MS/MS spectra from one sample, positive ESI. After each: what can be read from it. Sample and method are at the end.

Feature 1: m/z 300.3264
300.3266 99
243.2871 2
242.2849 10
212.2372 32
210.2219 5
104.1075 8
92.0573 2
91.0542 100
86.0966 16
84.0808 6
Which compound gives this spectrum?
Likely formula C19H42NO ([M]+, ion C19H42NO+). Elutes at 661 s.

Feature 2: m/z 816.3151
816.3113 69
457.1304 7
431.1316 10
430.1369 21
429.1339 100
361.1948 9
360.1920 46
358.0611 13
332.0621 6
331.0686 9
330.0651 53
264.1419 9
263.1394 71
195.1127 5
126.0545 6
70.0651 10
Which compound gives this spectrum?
Low-mass fragments fit 126.0545 C6H8NO2+, 70.0651 C4H8N+. Elutes at 667 s.

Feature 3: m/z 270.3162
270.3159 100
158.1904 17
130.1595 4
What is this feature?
Ion formula C18H40N+; adduct and structure open. Likely class: Organonitrogen compounds. This scan alone may not settle the call. (p = 0.98). Elutes at 670 s.
Fragment ions: 270.3159 precursor; 158.1904 C10H24N+ (C8H16 lost); 130.1595 C8H20N+ (C10H20 lost)

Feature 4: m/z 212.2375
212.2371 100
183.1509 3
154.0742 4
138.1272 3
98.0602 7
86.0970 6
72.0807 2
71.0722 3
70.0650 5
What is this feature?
Ion formula C14H30N+; adduct and structure open. Elutes at 677 s.

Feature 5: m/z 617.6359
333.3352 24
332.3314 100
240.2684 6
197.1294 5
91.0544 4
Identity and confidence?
Ranked ion formulas (unconfirmed): C41H81N2O+ (score 0.42, explains 67%). Elutes at 747 s.

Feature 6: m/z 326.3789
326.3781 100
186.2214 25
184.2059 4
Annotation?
Likely Didecyl-dimethylammonium, CCCCCCCCCC[N+](C)(C)CCCCCCCCCC or a close isomer (C22H48N, [M]+). Likely class: Organonitrogen compounds. This scan alone may not settle the call. (p = 0.89). Elutes at 909 s.
Fragment ions: 326.3781 precursor; 186.2214 C12H28N+ (C10H20 lost); 184.2059 C12H26N+ (C10H22 lost)
Structure candidates for C22H48N [M]+, most likely first: Didecyl-dimethylammonium, CCCCCCCCCC[N+](C)(C)CCCCCCCCCC (89%); something else (11%)

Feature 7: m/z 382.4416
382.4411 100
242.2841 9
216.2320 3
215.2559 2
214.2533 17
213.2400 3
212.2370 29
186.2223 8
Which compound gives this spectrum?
Likely formula C26H56N ([M]+, ion C26H56N+). (p = 0.91). Elutes at 1006 s.
Fragment ions: 382.4411 precursor; 242.2841 C16H36N+ (C10H20 lost); 214.2533 C14H32N+ (C12H24 lost); 212.2370 C14H30N+ (C12H26 lost); 186.2223 C12H28N+ (C14H28 lost)
Structure candidates for C26H56N [M]+, most likely first: Didodecyl-dimethylammonium, CCCCCCCCCCCC[N+](C)(C)CCCCCCCCCCCC (30%); decyl-dimethyl-tetradecylazanium, CCCCCCCCCCCCCC[N+](C)(C)CCCCCCCCCC (9%); something else (61%)

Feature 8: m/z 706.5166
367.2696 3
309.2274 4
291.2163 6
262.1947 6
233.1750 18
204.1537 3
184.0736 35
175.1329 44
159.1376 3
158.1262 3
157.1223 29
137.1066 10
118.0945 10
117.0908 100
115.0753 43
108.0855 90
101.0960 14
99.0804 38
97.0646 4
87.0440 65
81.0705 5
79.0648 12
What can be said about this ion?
Low-mass fragments fit 157.1223 C9H17O2+, 117.0908 C6H13O2+, 115.0753 C6H11O2+, 101.0960 C6H13O+, 99.0804 C6H11O+, 87.0440 C4H7O2+. Elutes at 1017 s.

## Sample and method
Organism: Burkholderia
Mass spectrometer: impact
Sample metadata: medium: LB; genotype: hmgA variant; extract: solid-phase extraction; strain: Burkholderia cenocepacia K56-2
Study: Burkholderia trimethoprim LB
Tags: Burkholderia, Trimethoprim
Accession: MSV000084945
